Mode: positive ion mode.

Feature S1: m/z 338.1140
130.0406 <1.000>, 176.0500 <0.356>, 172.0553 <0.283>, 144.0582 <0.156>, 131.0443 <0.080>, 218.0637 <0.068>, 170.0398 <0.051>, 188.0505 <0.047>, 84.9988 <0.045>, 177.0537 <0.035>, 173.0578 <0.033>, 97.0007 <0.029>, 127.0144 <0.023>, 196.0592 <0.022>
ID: Candidate ion formulas, none certain: C16H18F2N3OS+, score 0.86. Top candidate: [M+H]+ of C16H17F2N3OS. If C16H18F2N3OS+: assigned ions: 218.0637 C12H12NOS+, 188.0505 C11H7FNO+, 172.0553 C11H7FN+, 170.0398 C11H5FN+, 144.0582 C5H10N3S+. Observed at 1.8 min.

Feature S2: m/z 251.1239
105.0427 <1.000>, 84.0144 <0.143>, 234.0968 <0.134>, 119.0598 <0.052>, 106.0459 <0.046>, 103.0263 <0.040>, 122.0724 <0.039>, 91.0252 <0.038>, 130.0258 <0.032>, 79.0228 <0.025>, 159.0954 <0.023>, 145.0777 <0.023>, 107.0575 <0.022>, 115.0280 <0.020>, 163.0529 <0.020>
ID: Candidate ion formulas, none certain: C9H19N2O6+, score 0.90. Top candidate: [M+H]+ of C9H18N2O6. If C9H19N2O6+: main product ions: 234.0968 C9H16NO6+, 119.0598 C7H7N2+. Mass differences fit NH3 to 234.0968. Observed at 1.9 min.

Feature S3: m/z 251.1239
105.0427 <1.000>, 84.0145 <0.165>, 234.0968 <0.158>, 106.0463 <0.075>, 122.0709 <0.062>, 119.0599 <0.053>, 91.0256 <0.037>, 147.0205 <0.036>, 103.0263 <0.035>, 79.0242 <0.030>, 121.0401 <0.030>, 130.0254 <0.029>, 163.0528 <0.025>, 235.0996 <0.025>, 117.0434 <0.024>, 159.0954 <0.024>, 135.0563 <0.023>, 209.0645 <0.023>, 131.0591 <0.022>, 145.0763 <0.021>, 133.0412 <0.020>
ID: Candidate ion formulas, none certain: C9H19N2O6+, score 0.38. Mass differences fit NH3 to 234.0968. Small ions: 122.0709 C6H8N3+. Observed at 1.9 min.

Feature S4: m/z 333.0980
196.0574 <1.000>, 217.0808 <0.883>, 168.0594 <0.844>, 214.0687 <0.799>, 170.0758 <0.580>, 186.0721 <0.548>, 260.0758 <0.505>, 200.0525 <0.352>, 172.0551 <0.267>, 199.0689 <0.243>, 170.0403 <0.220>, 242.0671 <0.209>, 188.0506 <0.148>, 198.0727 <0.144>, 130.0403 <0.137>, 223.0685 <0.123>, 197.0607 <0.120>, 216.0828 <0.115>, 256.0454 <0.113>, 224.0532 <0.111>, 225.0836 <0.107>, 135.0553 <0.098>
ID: Unknown. Observed at 1.9 min.

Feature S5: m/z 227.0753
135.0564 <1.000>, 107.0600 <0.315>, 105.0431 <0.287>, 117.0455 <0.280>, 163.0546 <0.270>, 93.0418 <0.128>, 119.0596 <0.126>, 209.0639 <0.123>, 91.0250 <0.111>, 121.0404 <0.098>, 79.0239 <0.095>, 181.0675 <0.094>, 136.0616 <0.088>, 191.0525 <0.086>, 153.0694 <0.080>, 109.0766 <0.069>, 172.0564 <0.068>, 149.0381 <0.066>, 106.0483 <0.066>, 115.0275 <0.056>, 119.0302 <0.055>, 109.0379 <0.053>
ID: Mass differences fit H2O to 209.0639. Observed at 1.9 min.

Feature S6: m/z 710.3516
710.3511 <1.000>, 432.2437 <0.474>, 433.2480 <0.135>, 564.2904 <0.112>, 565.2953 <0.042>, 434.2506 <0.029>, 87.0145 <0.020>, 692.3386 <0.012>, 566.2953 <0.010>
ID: Candidate ion formulas, none certain: C37H53NNaO11+, score 0.16. Mass differences fit C6H10O4 to 564.2904. Observed at 1.9 min.

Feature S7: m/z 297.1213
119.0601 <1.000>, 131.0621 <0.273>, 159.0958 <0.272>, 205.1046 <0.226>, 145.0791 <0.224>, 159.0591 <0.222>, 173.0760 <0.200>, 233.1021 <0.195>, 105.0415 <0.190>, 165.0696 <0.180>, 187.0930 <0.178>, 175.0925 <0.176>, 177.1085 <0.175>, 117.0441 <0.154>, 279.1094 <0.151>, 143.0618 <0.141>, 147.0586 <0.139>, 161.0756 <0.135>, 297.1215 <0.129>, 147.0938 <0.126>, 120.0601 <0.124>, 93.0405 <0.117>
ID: Mass differences fit H2O to 279.1094. Small ions: 119.0601 C7H7N2+, 117.0441 C7H5N2+. Observed at 2.0 min.

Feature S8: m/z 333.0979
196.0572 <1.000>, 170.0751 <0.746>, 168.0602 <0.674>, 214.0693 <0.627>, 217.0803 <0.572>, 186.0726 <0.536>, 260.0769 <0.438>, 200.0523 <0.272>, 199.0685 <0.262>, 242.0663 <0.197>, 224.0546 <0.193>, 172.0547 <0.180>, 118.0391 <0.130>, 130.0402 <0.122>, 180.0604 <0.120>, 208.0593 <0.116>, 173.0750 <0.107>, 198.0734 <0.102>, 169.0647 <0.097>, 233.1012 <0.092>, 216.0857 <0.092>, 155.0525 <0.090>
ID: Best ion formula, uncertain: C17H17O7+. Another ion of the same compound would help confirm this. Much of the strong signal is not assigned to this ion. Observed at 2.0 min.

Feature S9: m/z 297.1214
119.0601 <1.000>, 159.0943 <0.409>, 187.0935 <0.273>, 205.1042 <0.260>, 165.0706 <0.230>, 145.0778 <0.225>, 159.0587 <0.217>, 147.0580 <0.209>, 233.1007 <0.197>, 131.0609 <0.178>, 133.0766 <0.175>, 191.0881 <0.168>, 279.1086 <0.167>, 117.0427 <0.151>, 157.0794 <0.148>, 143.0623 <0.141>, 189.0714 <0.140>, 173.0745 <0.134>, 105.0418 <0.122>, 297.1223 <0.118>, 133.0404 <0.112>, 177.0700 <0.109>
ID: Small ions: 119.0601 C7H7N2+. Observed at 2.0 min.

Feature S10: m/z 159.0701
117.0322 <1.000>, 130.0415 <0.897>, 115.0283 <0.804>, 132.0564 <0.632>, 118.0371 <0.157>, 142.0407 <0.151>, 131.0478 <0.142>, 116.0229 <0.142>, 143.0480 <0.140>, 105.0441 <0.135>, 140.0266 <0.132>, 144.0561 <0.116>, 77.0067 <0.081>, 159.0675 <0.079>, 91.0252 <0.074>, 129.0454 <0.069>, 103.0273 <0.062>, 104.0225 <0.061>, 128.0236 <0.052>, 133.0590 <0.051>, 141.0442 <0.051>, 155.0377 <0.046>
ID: Not annotated. Observed at 2.0 min.

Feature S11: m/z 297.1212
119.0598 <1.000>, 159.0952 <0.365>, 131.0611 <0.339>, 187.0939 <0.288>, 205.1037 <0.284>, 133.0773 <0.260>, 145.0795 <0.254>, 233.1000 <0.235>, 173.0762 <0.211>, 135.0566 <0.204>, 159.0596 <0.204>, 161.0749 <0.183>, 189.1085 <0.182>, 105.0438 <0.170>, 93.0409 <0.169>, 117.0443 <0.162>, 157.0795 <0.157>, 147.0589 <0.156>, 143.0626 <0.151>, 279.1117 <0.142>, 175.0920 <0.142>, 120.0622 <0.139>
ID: Small ions: 119.0598 C7H7N2+, 117.0443 C7H5N2+. Observed at 2.0 min.

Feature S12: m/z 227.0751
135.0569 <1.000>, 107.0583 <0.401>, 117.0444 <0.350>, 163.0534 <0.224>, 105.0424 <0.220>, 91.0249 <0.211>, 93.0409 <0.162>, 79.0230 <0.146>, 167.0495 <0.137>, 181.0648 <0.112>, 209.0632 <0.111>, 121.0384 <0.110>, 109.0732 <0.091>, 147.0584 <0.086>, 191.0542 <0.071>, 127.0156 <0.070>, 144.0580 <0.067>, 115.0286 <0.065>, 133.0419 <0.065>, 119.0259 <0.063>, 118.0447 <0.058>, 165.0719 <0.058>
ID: Mass differences fit H2O to 209.0632. Observed at 2.0 min.

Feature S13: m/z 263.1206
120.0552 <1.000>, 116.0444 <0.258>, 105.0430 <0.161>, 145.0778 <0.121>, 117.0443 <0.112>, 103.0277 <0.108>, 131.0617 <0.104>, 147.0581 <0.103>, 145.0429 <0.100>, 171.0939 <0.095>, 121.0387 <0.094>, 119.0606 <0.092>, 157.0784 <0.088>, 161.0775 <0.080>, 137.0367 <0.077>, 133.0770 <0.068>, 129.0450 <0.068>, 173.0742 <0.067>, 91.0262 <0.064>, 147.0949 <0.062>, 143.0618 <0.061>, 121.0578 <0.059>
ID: Small ions: 129.0450 C8H5N2+, 120.0552 C6H6N3+, 119.0606 C7H7N2+, 117.0443 C7H5N2+. Observed at 2.0 min.

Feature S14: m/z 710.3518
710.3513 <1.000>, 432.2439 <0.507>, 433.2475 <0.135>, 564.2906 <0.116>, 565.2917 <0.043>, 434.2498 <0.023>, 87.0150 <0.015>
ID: Candidate ion formulas, none certain: C37H53NNaO11+, score 0.13. Mass differences fit C6H10O4 to 564.2906. Observed at 2.0 min.

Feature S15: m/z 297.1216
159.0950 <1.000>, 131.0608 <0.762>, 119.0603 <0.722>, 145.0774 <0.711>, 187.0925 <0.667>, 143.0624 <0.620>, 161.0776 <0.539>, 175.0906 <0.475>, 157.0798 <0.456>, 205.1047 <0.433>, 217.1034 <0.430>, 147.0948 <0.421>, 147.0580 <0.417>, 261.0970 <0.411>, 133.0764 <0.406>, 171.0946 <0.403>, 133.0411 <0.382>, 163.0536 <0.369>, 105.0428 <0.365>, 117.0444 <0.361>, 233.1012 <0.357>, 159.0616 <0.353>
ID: Small ions: 131.0608 C8H7N2+, 119.0603 C7H7N2+, 117.0444 C7H5N2+. Observed at 2.1 min.

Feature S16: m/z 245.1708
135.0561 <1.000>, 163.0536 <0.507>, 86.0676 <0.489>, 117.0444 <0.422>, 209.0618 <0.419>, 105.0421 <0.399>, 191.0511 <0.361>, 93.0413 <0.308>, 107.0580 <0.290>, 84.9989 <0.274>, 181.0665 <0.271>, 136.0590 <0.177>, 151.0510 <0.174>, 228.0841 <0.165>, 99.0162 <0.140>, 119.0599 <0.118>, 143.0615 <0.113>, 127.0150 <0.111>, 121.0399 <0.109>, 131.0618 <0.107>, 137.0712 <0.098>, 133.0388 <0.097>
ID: No annotation. Observed at 2.1 min.

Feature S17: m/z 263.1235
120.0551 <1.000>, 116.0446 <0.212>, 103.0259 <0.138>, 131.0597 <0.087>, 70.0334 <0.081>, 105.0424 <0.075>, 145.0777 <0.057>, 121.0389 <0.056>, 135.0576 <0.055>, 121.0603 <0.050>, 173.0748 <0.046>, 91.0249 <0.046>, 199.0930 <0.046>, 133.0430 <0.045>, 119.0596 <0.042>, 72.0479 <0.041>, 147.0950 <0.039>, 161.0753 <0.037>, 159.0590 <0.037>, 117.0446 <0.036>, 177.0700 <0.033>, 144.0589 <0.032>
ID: Small ions: 120.0551 C6H6N3+. Observed at 2.1 min.

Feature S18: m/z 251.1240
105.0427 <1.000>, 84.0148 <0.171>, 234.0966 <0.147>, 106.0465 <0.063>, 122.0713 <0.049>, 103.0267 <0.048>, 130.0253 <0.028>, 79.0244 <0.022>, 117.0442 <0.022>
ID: Candidate ion formulas, none certain: C9H19N2O6+, score 0.90. Top candidate: [M+H]+ of C9H18N2O6. Mass differences fit NH3 to 234.0966. Observed at 2.1 min.

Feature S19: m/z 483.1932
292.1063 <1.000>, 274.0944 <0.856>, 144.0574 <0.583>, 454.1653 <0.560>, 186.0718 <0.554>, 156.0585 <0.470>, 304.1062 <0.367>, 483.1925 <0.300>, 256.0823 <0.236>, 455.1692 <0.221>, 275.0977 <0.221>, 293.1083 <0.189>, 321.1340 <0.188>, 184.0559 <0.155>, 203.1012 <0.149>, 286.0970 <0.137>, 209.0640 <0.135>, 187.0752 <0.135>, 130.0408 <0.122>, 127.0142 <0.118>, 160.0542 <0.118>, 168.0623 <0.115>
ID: Likely calcium adduct ion: CaC17H37N3O8S+. Estimated probability 0.52. Observed at 2.1 min.

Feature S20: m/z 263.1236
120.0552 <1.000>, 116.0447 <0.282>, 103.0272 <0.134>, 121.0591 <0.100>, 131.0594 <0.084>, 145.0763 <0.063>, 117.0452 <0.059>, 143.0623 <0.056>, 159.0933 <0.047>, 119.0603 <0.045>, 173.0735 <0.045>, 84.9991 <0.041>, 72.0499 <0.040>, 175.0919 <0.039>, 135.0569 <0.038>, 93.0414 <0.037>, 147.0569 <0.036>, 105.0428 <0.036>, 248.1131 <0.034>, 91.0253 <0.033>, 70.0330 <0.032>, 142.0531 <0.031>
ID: Small ions: 120.0552 C6H6N3+. Observed at 2.2 min.

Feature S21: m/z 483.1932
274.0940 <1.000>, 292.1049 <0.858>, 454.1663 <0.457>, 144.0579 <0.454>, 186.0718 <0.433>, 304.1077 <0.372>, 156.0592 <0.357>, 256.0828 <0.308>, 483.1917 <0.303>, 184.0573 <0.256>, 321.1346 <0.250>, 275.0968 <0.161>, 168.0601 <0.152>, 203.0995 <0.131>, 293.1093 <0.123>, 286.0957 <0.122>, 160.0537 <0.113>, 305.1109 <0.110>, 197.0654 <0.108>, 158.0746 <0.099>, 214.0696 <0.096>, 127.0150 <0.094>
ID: Likely calcium adduct ion: CaC17H37N3O8S+. Estimated probability 0.52. Observed at 2.2 min.

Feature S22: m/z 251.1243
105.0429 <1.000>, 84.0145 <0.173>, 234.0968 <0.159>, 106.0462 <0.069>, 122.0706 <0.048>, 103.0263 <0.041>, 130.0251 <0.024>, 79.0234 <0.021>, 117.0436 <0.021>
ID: Candidate ion formulas, none certain: C9H19N2O6+, score 0.37. Mass differences fit NH3 to 234.0968. Observed at 2.2 min.

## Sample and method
Source: Cortinarius cacaocolor
MS platform: impact HD
Sample: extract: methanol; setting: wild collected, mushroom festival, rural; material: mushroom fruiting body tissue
Title: Mount Pisgah Mushrooms 2019 Samples
